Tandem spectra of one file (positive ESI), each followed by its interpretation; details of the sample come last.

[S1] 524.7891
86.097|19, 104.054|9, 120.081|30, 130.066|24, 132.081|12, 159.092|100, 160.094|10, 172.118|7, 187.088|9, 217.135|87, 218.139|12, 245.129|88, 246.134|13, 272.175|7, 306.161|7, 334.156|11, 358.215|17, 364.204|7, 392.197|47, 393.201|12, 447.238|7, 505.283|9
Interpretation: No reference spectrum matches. No confident formula. Low-mass fragments fit 159.092 C10H11N2+, 132.081 C9H10N+, 130.066 C9H8N+, 120.081 C8H10N+. Often a marker: 159.092 (tryptophan immonium), 130.066 (indole methylene), 120.081 (phenylalanine immonium); isomers are possible. Retention time: 7.9 min.

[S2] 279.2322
67.056|13, 79.055|11, 81.071|57 (C6H9+), 91.054|6 (C7H7+), 93.071|10, 95.048|6, 95.086|100 (C7H11+), 105.070|8 (C8H9+), 107.086|23 (C8H11+), 109.101|65 (C8H13+), 121.102|12 (C9H13+), 123.117|24 (C9H15+), 131.086|10 (C10H11+), 133.101|11 (C10H13+), 135.078|7, 135.117|13 (C10H15+), 137.132|11, 147.116|11 (C11H15+), 149.096|6 (C10H13O+), 151.147|6, 243.206|8, 279.233|13 (C18H31O2+ precursor)
Interpretation: Likely the lipid FA 18:3 (C18H30O2, [M+H]+). Confidence 0.81. Retention time: 8.2 min.

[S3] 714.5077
184.075|11 (C12H10NO+), 282.278|27, 283.284|6, 304.264|100 (C20H34NO+), 305.266|23, 306.277|12, 308.300|5, 313.270|5, 573.496|9, 574.480|4
Interpretation: Composition C39H73NO8P+; not identified further. Class: Glycerophospholipids. A better scan would help confirm this. Confidence 0.95. Retention time: 8.8 min.

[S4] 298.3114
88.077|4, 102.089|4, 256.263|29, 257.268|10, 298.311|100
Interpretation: Tentative composition C19H40NO+. A better scan would help confirm this. Retention time: 9.3 min.

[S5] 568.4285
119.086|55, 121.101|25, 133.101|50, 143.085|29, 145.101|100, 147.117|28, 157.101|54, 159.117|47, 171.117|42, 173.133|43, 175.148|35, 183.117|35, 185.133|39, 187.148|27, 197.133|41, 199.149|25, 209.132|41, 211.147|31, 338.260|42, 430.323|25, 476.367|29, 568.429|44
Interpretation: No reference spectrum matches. Formula candidates: C36H59NO2P+ (96% of fragment height). Low-mass fragments fit 173.133 C13H17+, 171.117 C13H15+, 159.117 C12H15+, 157.101 C12H13+, 147.117 C11H15+, 145.101 C11H13+, 143.085 C11H11+, 133.101 C10H13+, 121.101 C9H13+, 119.086 C9H11+. Retention time: 9.7 min.

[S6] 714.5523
233.227|4 (C17H29+), 245.227|4 (C18H29+), 250.254|12 (C17H32N+), 262.253|100 (C18H32N+), 263.256|20, 272.259|6 (C16H34NO2+), 280.264|14 (C18H34NO+), 504.479|7 (C33H62NO2+), 516.478|26 (C34H62NO2+), 517.483|12, 518.491|7, 534.488|21 (C34H64NO3+), 535.492|9, 696.541|10 (C40H74NO8+ (loss of H2O)), 697.544|5
Interpretation: A weak lead: HexCer 34:2;O3, C40H75NO9, [M+H]+. Confidence 0.53. Retention time: 9.9 min.

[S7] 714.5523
233.227|4 (C17H29+), 245.226|4 (C18H29+), 250.253|12 (C17H32N+), 262.253|100 (C18H32N+), 263.256|21, 272.258|6 (C16H34NO2+), 280.264|15 (C18H34NO+), 504.479|6 (C33H62NO2+), 516.478|23 (C34H62NO2+), 517.482|9, 518.491|6, 534.489|17 (C34H64NO3+), 535.493|7, 571.472|7 (C37H63O4+), 696.542|7 (C40H74NO8+ (loss of H2O))
Interpretation: A weak lead: HexCer 34:2;O3, C40H75NO9, [M+H]+. Confidence 0.53. Retention time: 10.0 min.

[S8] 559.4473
146.059|10, 162.055|55 (C9H8NO2+), 173.068|5, 174.055|100 (C10H8NO2+), 175.060|5, 191.082|34 (C10H11N2O2+), 192.088|6, 541.433|8
Interpretation: Ion C34H59N2O4+, likely [M+H]+ of C34H58N2O4; structure open. Confidence 0.77. Retention time: 10.1 min.
Structure candidates for C34H58N2O4 [M+H]+, most likely first: CCCCCCCCCCCCCCCCCCCCCCCC(=O)NCCC1(O)C(=O)Nc2ccc(O)cc21 (in silico) (17%); other (83%)

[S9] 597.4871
79.054|7 (C6H7+), 81.072|11, 91.054|6 (C7H7+), 93.071|10 (C7H9+), 95.086|14 (C7H11+), 107.085|8 (C8H11+), 109.101|22 (C8H13+), 117.070|6 (C9H9+), 121.101|13 (C9H13+), 123.110|7, 131.084|6, 135.115|13, 137.133|8 (C10H17+), 145.103|7, 147.121|6, 149.129|7, 159.120|6, 161.133|10 (C12H17+), 173.133|6 (C13H17+), 261.224|10, 263.237|19 (C18H31O+), 597.490|100 (C39H65O4+ precursor)
Interpretation: Tentative composition C39H65O4+. Retention time: 10.2 min.

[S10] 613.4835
95.086|14 (C7H11+), 107.086|13 (C8H11+), 119.086|11 (C9H11+), 121.102|13 (C9H13+), 131.086|10 (C10H11+), 133.102|13 (C10H13+), 135.117|10 (C10H15+), 145.101|10 (C11H13+), 147.115|10, 149.133|19 (C11H17+), 159.117|12 (C12H15+), 161.136|13, 173.132|10, 259.207|15, 261.224|23, 333.241|10, 335.257|32, 337.273|13 (C21H37O3+), 539.447|9 (C36H59O3+ (loss of C3H6O2)), 595.473|19 (C39H63O4+ (loss of H2O)), 596.479|12 (C39H64O4+•), 613.482|100 (C39H65O5+ precursor)
Interpretation: Composition C39H65O5+; not identified further. Class: Glycerolipids. Confidence 0.99. Retention time: 10.2 min.

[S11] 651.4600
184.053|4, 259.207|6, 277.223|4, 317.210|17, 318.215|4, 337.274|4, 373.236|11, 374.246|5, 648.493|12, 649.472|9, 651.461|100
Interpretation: Tentative composition C39H64NaO6+. A better scan would help confirm this. Retention time: 10.2 min.

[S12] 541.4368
145.077|4, 148.038|6, 155.057|4, 156.069|7, 173.071|36 (C10H9N2O+), 174.072|6, 175.086|16, 176.070|20 (C10H10NO2+), 191.082|100 (C10H11N2O2+), 192.083|10, 193.095|16, 525.437|4, 541.438|47 (C34H57N2O3+ precursor)
Interpretation: Ion C34H57N2O3+, likely [M+H]+ of C34H56N2O3; structure open. Class: Indoles and derivatives. A better scan would help confirm this. Confidence 0.92. Retention time: 10.6 min.
Structure candidates for C34H56N2O3 [M+H]+, most likely first: CCCCCCCCCCCCCCCCCCCCCC(=O)NCCc1c[nH]c2ccc(OC(C)=O)cc12 (in silico) (18%); other (82%)

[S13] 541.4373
145.076|6 (C9H9N2+), 146.061|4 (C9H8NO+), 148.041|6, 155.060|8 (C10H7N2+), 156.068|6, 162.055|5 (C9H8NO2+), 173.071|32 (C10H9N2O+), 175.086|10 (C10H11N2O+), 176.071|15 (C10H10NO2+), 191.082|100 (C10H11N2O2+), 192.086|11, 193.096|11, 525.439|5, 541.437|42 (C34H57N2O3+ precursor)
Interpretation: Ion C34H57N2O3+, likely [M+H]+ of C34H56N2O3; structure open. Class: Indoles and derivatives. A better scan would help confirm this. Confidence 0.88. Retention time: 10.6 min.
Structure candidates for C34H56N2O3 [M+H]+, most likely first: CCCCCCCCCCCCCCCCCCCCCC(=O)NCCc1c[nH]c2ccc(OC(C)=O)cc12 (in silico) (16%); other (84%)

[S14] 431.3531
137.059|12 (C8H9O2+), 151.075|50 (C9H11O2+), 161.062|7, 161.100|7, 165.055|16 (C9H9O3+), 165.090|52 (C10H13O2+), 166.096|7, 167.071|100 (C9H11O3+), 175.077|8, 177.091|11 (C11H13O2+), 179.071|8 (C10H11O3+), 179.108|7, 189.090|10, 191.101|10, 193.085|18, 205.123|8 (C13H17O2+), 207.101|22 (C12H15O3+), 217.123|7 (C14H17O2+), 221.113|11, 235.129|7, 429.373|7, 431.354|27 (C28H47O3+ precursor)
Interpretation: Ion C28H47O3+, likely [M+H]+ of C28H46O3; structure open. Confidence 0.71. Retention time: 10.7 min.
Structure candidates for C28H46O3 [M+H]+, most likely first: CC1=C(C)C2=C(CCC(C)(CCCC(C)CCCC(C)CCCC(C)C)O2)C(=O)C1=O (11%); CC(=CCC1=C(O)C(C)=C(C)C(=O)C1=O)CCCC(C)CCCC(C)CCCC(C)C (6%); Cc1c(O)cc2c(c1C)OC(C)(CCCC(C)CCCC(C)CCCC(C)C)CC2=O (5%); Cc1c(O)cc2c(c1C=O)OC(C)(CCCC(C)CCCC(C)CCCC(C)C)CC2 (3%); other (75%)

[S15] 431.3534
137.060|16 (C8H9O2+), 151.076|50 (C9H11O2+), 163.112|8 (C11H15O+), 165.055|36 (C9H9O3+), 165.092|64 (C10H13O2+), 166.092|8, 167.070|100 (C9H11O3+), 168.073|9, 175.075|11 (C11H11O2+), 177.090|16, 179.069|8, 179.106|7 (C11H15O2+), 189.090|9, 191.107|10 (C12H15O2+), 193.087|17, 203.108|8 (C13H15O2+), 205.123|11 (C13H17O2+), 207.101|20, 217.123|8 (C14H17O2+), 221.118|12 (C13H17O3+), 429.376|9, 431.350|19 (C28H47O3+ precursor)
Interpretation: Ion C28H47O3+, likely [M+H]+ of C28H46O3; structure open. Confidence 0.71. Retention time: 10.7 min.
Structure candidates for C28H46O3 [M+H]+, most likely first: CC1=C(C)C2=C(CCC(C)(CCCC(C)CCCC(C)CCCC(C)C)O2)C(=O)C1=O (11%); CC(=CCC1=C(O)C(C)=C(C)C(=O)C1=O)CCCC(C)CCCC(C)CCCC(C)C (6%); Cc1c(O)cc2c(c1C)OC(C)(CCCC(C)CCCC(C)CCCC(C)C)CC2=O (5%); Cc1c(O)cc2c(c1C=O)OC(C)(CCCC(C)CCCC(C)CCCC(C)C)CC2 (3%); other (75%)

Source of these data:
Source given for the study: food metagenome
Acquired on: maXis
Preparation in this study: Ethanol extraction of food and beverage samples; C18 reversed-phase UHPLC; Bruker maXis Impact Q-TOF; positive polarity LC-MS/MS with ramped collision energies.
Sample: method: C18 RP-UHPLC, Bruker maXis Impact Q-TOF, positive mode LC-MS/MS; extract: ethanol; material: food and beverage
Project: Global Foodomics dataset 3500
